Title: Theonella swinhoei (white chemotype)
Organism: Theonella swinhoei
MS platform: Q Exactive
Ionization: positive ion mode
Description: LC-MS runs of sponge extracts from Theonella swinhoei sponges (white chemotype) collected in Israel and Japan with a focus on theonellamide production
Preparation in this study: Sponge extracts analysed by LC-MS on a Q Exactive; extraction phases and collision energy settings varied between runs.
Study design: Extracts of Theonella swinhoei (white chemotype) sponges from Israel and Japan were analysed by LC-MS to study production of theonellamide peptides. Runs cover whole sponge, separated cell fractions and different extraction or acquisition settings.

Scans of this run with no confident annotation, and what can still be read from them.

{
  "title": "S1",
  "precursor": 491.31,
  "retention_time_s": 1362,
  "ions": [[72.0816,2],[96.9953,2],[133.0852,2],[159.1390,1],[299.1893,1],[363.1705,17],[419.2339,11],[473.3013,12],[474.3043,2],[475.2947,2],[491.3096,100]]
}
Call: Small ions: 159.1390 C9H19O2+, 72.0816 C4H10N+.

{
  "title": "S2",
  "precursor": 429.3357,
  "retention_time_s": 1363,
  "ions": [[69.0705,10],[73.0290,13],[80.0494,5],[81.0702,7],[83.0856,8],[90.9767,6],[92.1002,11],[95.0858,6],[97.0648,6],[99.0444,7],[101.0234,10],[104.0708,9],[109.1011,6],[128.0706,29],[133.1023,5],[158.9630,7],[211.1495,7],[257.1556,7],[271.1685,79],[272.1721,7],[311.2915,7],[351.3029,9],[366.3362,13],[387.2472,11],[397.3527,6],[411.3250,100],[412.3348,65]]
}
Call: Small ions: 109.1011 C8H13+, 104.0708 C4H10NO2+, 101.0234 C4H5O3+, 99.0444 C5H7O2+, 97.0648 C6H9O+, 95.0858 C7H11+, 83.0856 C6H11+, 81.0702 C6H9+, 80.0494 C5H6N+, 73.0290 C3H5O2+, 69.0705 C5H9+.

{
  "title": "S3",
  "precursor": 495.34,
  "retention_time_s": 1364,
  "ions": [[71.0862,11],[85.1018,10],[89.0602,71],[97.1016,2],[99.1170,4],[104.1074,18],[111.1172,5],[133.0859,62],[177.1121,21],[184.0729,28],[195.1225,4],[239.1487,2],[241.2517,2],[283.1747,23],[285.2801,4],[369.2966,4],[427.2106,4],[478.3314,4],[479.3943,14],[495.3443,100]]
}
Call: Small ions: 111.1172 C8H15+, 104.1074 C5H14NO+, 99.1170 C7H15+, 89.0602 C4H9O2+, 85.1018 C6H13+, 71.0862 C5H11+.
